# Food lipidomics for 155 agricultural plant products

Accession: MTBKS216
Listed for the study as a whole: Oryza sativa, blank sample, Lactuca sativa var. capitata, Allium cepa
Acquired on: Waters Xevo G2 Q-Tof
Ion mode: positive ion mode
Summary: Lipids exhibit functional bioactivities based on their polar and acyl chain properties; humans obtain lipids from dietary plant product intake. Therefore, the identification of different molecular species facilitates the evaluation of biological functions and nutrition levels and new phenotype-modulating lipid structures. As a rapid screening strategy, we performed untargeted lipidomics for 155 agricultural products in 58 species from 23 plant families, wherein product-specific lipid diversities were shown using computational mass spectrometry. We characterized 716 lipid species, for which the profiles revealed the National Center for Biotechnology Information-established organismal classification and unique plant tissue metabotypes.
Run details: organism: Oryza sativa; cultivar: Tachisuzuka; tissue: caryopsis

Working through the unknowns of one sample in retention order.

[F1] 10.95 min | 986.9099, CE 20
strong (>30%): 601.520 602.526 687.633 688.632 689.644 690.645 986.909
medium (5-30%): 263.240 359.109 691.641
The ion is C63H120NO6+. This scan alone may not settle the call.

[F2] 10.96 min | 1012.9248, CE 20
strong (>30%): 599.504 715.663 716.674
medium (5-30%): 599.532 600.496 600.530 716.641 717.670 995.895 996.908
The ion is C65H122NO6+. Class: Glycerolipids. This scan alone may not settle the call.

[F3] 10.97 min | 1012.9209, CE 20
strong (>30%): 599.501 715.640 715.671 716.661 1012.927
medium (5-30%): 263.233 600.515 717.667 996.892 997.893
The ion is C65H122NO6+. This scan alone may not settle the call.

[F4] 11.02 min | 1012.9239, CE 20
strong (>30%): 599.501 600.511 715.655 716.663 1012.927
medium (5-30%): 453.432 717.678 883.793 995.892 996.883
The ion is C65H122NO6+. This scan alone may not settle the call.

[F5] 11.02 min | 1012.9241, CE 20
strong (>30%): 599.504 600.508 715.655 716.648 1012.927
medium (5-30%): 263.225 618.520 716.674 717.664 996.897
Peaks explained: 716.674 C43H90NO6+, 599.504 C39H67O4+. The ion is C65H122NO6+. Class: Glycerolipids.

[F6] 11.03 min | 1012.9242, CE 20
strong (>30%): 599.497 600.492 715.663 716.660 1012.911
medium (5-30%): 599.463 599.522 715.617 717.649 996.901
The ion is C65H122NO6+. This scan alone may not settle the call.

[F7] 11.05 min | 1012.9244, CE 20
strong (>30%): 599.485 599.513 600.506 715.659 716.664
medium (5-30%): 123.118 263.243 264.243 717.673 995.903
Precursor loses NH3 to 995.903. The ion is C65H122NO6+. Class: Glycerolipids. This scan alone may not settle the call.

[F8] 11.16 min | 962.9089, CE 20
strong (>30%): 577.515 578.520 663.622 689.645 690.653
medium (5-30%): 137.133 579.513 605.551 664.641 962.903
The ion is C61H120NO6+. This scan alone may not settle the call.

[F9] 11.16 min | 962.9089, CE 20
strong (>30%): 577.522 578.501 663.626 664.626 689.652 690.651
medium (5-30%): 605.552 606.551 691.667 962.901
Main product ions: 663.626 C43H83O4+, 577.522 C37H69O4+. The ion is C61H120NO6+. Class: Glycerolipids.

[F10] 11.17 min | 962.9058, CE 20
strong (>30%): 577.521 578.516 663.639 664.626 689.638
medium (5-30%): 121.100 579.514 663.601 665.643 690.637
The ion is C61H120NO6+. Class: Glycerolipids. This scan alone may not settle the call.

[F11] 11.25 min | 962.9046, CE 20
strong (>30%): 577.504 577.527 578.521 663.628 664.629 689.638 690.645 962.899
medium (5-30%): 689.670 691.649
The ion is C61H120NO6+. This scan alone may not settle the call.

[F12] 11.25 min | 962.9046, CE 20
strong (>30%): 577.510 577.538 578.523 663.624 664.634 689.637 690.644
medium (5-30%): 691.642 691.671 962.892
The ion is C61H120NO6+. This scan alone may not settle the call.

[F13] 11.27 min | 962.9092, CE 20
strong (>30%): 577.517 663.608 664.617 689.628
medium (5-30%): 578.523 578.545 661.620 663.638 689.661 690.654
The ion is C61H120NO6+. This scan alone may not settle the call.

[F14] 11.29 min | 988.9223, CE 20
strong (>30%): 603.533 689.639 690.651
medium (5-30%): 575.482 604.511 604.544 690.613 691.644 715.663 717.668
Main product ions: 715.663 C47H87O4+, 603.533 C39H71O4+. The ion is C63H122NO6+. Class: Glycerolipids.

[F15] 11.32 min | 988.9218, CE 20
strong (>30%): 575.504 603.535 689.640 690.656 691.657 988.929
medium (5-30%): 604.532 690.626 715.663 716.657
Fragments: 603.535 C39H71O4+, 575.504 C37H67O4+. The ion is C63H122NO6+. Class: Glycerolipids.

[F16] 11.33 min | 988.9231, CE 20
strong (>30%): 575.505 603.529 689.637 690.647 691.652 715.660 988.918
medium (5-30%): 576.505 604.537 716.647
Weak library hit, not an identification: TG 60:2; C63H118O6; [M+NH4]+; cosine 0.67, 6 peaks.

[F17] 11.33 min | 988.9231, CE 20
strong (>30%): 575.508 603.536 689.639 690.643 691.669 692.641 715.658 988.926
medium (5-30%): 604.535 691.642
The ion is C63H122NO6+. This scan alone may not settle the call.

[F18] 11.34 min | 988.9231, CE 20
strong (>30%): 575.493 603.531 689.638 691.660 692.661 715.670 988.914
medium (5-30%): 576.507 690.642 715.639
Fragments: 691.660 C45H87O4+, 603.531 C39H71O4+. The ion is C63H122NO6+.

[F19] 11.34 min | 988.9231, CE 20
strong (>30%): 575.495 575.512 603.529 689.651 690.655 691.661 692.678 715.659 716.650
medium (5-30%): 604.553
The ion is C63H122NO6+. This scan alone may not settle the call.

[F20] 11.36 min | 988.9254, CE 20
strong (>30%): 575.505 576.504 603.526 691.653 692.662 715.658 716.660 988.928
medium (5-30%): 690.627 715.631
The ion is C63H122NO6+. This scan alone may not settle the call.

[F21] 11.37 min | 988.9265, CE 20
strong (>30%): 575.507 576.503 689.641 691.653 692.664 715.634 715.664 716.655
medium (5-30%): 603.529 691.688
Main product ions: 716.655 C46H86NO4+, 715.664 C47H87O4+, 689.641 C45H85O4+, 575.507 C37H67O4+. The ion is C63H122NO6+.

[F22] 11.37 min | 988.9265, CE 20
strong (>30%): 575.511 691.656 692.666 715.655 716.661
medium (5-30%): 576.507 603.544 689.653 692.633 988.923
The ion is C63H122NO6+. Class: Glycerolipids. This scan alone may not settle the call.

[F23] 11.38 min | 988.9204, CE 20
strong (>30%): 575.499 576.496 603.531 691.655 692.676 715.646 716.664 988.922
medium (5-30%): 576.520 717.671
The ion is C63H122NO6+. This scan alone may not settle the call.

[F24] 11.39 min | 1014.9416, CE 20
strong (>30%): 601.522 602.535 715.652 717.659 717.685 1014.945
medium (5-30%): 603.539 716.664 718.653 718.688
The ion is C65H124NO6+. This scan alone may not settle the call.

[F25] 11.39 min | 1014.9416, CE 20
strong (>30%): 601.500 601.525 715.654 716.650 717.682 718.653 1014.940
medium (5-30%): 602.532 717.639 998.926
The ion is C65H124NO6+. This scan alone may not settle the call.

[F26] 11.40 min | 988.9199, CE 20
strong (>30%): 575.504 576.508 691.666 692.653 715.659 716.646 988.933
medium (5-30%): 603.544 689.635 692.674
The ion is C63H122NO6+. Class: Glycerolipids. This scan alone may not settle the call.

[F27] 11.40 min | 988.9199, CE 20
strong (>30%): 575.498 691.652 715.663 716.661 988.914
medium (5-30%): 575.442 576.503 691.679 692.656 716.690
The ion is C63H122NO6+. This scan alone may not settle the call.

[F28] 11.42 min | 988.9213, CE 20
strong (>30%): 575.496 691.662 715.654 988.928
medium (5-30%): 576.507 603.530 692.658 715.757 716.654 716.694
The ion is C63H122NO6+. This scan alone may not settle the call.

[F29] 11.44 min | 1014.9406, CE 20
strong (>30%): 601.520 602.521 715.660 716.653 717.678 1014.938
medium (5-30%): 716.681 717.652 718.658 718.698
The ion is C65H124NO6+. Class: Glycerolipids. This scan alone may not settle the call.

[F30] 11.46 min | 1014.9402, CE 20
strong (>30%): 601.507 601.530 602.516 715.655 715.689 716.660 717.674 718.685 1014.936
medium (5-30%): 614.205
The ion is C65H124NO6+. Class: Glycerolipids. This scan alone may not settle the call.
